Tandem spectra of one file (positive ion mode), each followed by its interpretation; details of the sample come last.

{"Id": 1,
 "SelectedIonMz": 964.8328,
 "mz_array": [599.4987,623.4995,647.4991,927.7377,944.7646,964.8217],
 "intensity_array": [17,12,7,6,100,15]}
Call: Ion formula probably C62H110NO6+. Some main peaks are unassigned, so the spectrum may be mixed. It comes off at 10.0 min.

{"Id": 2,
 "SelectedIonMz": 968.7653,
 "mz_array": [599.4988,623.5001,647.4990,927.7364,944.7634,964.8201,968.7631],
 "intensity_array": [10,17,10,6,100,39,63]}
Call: The ion is C63H102NO6+. It comes off at 10.0 min.

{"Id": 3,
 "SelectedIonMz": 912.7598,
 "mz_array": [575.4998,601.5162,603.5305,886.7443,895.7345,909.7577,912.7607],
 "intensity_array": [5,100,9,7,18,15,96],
 "annotation": ["C37H67O4+","C39H69O4+","C39H71O4+","C55H100NO7+ (C2H2 lost)","C57H99O7+ (NH3 lost)","","precursor"]}
Call: Ion formula probably C57H102NO7+. It comes off at 9.8 min.

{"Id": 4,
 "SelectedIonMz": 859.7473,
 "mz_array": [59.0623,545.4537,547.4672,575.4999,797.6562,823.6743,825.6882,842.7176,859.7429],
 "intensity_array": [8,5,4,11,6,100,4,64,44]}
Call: Ion formula probably C53H99N2O6+. Another ion of the same compound would help confirm this. It comes off at 9.9 min.

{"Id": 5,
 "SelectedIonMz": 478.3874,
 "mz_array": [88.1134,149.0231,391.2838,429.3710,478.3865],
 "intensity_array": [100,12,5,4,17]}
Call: Ion formula probably C29H52NO4+. A better scan would help confirm this. It comes off at 9.8 min.

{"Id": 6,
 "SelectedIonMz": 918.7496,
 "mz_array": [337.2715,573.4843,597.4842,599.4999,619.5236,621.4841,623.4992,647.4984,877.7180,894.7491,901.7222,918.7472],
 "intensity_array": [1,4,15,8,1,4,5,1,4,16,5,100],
 "annotation": ["C21H37O3+","C37H65O4+","C39H65O4+","C39H67O4+","C39H71O5+","C41H65O4+","C41H67O4+","C43H67O4+","","","C59H97O6+ (NH3 lost)","precursor"]}
Call: The ion is C59H100NO6+. Class: Glycerolipids. Estimated probability 1.00. It comes off at 9.9 min.

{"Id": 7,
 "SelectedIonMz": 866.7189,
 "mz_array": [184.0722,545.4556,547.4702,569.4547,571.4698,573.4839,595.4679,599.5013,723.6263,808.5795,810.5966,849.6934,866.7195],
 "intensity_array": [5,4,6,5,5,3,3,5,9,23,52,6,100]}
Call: The ion is C55H96NO6+. It comes off at 9.7 min.

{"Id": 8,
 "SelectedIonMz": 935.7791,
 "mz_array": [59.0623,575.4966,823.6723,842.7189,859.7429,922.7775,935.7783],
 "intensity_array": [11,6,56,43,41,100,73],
 "annotation": ["","C32H67N2O6+","C53H91O6+","C53H96NO6+ (C6H7N lost)","C53H99N2O6+ (C6H4 lost)","","precursor"]}
Call: Ion formula probably C59H103N2O6+. Another ion of the same compound would help confirm this. Estimated probability 0.84. It comes off at 9.9 min.

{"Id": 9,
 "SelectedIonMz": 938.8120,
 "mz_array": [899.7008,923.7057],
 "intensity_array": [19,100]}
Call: Ion formula probably C60H108NO6+. A better scan would help confirm this. Some main peaks are unassigned, so the spectrum may be mixed. It comes off at 9.9 min.

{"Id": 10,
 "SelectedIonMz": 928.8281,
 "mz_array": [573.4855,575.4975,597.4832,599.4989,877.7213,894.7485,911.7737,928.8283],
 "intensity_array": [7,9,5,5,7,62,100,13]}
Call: The ion is C59H110NO6+. Some main peaks are unassigned, so the spectrum may be mixed. It comes off at 10.0 min.

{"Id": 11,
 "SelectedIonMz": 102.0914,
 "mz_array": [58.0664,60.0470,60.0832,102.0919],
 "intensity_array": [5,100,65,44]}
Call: Ion formula probably C5H12NO+. It comes off at 10.0 min.

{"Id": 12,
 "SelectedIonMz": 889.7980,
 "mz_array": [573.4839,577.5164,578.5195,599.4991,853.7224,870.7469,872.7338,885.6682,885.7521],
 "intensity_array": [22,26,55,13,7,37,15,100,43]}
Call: Ion formula probably C56H106NO6+. What was isolated is the M+1 isotope of that ion. It comes off at 10.0 min.

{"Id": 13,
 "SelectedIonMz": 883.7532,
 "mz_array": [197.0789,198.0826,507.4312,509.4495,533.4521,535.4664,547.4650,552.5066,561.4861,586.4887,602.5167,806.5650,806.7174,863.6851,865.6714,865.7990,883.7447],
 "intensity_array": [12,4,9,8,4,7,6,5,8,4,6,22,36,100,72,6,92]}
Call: Ion formula probably C56H100NO6+. What was isolated is the M+1 isotope of that ion. It comes off at 10.0 min.

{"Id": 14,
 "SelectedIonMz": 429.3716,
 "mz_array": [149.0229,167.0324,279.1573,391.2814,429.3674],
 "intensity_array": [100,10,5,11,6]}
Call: The ion is C29H49O2+. A better scan would help confirm this. Some main peaks are unassigned, so the spectrum may be mixed. It comes off at 9.8 min.

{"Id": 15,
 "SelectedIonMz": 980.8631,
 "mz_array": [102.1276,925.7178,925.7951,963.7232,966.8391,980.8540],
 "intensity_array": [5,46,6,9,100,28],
 "annotation": ["","","","","C62H112NO6+ (CH2 lost)","precursor"]}
Call: Ion formula probably C63H114NO6+. A better scan would help confirm this. Estimated probability 0.70. It comes off at 10.1 min.

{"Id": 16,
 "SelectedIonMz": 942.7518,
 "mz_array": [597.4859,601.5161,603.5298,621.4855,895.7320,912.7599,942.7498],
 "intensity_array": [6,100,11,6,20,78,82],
 "annotation": ["C39H65O4+","C39H69O4+","C39H71O4+","C41H65O4+","","","precursor"]}
Call: Ion formula probably C61H100NO6+. It comes off at 9.8 min.

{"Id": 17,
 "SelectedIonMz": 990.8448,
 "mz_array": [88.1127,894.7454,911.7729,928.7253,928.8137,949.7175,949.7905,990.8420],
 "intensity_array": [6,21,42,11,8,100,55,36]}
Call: Ion formula probably C64H112NO6+. Some main peaks are unassigned, so the spectrum may be mixed. It comes off at 10.0 min.

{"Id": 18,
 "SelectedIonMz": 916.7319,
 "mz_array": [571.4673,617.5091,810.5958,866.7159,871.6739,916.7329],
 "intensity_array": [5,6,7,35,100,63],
 "annotation": ["C37H63O4+","C39H69O5+","","C55H96NO6+ (C4H2 lost)","C57H91O6+ (C2H7N lost)","precursor"]}
Call: Ion formula probably C59H98NO6+. A better scan would help confirm this. Estimated probability 0.81. It comes off at 9.7 min.

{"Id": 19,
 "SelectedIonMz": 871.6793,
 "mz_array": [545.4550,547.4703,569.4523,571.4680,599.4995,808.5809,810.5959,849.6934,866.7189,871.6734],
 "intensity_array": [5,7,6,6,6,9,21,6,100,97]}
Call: Ion formula probably C55H92NaO6+. Some main peaks are unassigned, so the spectrum may be mixed. It comes off at 9.7 min.

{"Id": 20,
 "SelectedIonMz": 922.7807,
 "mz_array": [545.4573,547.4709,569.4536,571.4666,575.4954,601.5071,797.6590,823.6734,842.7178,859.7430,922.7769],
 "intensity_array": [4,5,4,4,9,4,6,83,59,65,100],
 "annotation": ["","C35H63O4+","C37H61O4+","C37H63O4+","","","C51H89O6+","C53H91O6+ (C6H13N lost)","C53H96NO6+ (C6H8 lost)","","precursor"]}
Call: Ion formula probably C59H104NO6+. Class: Glycerolipids. Estimated probability 0.80. It comes off at 9.9 min.

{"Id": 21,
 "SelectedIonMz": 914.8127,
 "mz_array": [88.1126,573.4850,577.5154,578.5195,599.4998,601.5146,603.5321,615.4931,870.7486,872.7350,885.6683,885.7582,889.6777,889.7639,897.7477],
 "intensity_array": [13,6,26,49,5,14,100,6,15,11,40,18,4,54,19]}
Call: C58H108NO6+; most likely C58H104O6 as [M+NH4]+. No structure assigned. It comes off at 10.0 min.

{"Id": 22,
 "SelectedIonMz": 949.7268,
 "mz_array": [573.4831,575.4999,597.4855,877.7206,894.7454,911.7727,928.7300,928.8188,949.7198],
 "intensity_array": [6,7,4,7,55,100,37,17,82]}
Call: Ion formula probably C61H98NaO6+. Another ion of the same compound would help confirm this. It comes off at 10.0 min.

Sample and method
Species: Homo sapiens
Study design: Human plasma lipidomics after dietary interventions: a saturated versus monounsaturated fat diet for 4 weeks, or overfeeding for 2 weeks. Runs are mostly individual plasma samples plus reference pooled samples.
Material: plasma
Title: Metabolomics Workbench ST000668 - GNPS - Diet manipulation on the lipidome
